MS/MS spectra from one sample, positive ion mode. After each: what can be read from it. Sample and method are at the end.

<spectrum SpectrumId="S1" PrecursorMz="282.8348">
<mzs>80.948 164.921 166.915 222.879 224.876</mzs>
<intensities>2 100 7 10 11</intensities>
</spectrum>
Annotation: Likely inorganic or metal-containing ion. RT = 0.7 min

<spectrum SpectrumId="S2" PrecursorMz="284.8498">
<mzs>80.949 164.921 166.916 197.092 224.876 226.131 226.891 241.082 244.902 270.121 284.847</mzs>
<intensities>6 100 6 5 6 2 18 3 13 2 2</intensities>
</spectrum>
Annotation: Likely inorganic or metal-containing ion. RT = 0.7 min

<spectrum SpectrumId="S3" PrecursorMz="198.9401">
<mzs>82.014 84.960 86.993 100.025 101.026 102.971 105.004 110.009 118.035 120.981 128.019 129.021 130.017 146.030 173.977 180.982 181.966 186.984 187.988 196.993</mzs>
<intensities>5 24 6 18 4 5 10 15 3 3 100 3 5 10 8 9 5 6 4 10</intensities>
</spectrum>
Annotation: Likely inorganic or metal-containing ion. A better scan would help confirm this. RT = 0.6 min

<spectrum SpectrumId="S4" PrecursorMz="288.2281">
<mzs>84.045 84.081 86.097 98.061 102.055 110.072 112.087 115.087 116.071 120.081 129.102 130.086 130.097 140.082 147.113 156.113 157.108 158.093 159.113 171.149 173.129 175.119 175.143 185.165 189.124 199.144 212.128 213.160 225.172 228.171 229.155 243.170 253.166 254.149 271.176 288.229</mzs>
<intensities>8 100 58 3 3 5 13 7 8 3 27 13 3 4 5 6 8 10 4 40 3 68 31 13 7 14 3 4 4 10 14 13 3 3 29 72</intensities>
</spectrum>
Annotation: Mass differences fit C2H7N to 243.170, C3H9N to 229.155. Fragments with one fitting formula: 171.149 C9H19N2O+, 158.093 C6H12N3O2+, 156.113 C7H14N3O+, 130.086 C6H12NO2+, 129.102 C6H13N2O+, 116.071 C5H10NO2+, 115.087 C5H11N2O+, 112.087 C5H10N3+, 86.097 C5H12N+, 84.081 C5H10N+. Possible markers: 86.097 (leucine or isoleucine immonium), 84.081 (lysine or pipecolate immonium). No formula scored well. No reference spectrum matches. RT = 1.0 min

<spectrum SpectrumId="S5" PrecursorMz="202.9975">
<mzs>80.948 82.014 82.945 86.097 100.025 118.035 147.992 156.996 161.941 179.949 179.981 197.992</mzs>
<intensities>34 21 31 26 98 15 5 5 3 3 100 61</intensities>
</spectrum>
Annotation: Probably not a sample metabolite as such: magnesium adduct ion, MgC4H7N2O4S+. RT = 0.7 min

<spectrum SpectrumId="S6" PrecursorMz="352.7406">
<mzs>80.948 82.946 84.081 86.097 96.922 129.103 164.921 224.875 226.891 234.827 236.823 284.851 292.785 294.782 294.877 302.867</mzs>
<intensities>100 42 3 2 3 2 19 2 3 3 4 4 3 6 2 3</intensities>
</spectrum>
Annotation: Likely inorganic or metal-containing ion. RT = 0.8 min

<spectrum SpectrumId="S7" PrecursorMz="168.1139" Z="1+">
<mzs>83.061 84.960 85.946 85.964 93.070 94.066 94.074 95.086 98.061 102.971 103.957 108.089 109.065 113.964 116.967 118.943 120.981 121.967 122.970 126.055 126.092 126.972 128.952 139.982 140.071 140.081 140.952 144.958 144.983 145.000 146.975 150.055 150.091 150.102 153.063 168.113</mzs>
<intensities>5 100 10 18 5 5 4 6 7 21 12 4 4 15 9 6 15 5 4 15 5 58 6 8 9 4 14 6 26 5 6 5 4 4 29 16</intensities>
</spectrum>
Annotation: Fragments with one fitting formula: 126.092 C7H12NO+, 93.070 C7H9+. No formula scored well. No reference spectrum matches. RT = 0.5 min

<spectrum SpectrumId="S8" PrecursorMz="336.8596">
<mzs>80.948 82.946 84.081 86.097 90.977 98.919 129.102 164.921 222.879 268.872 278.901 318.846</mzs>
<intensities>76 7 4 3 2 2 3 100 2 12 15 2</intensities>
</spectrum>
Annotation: Likely inorganic or metal-containing ion. RT = 0.7 min

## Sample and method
Study organism: Lingulodinium
Acquired on: Q Exactive
Preparation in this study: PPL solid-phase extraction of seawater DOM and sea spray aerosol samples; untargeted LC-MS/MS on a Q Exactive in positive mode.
Sample metadata: method: positive mode; material: seawater dissolved organic matter (PPL extracted); setting: coastal pier, red tide bloom
Dataset: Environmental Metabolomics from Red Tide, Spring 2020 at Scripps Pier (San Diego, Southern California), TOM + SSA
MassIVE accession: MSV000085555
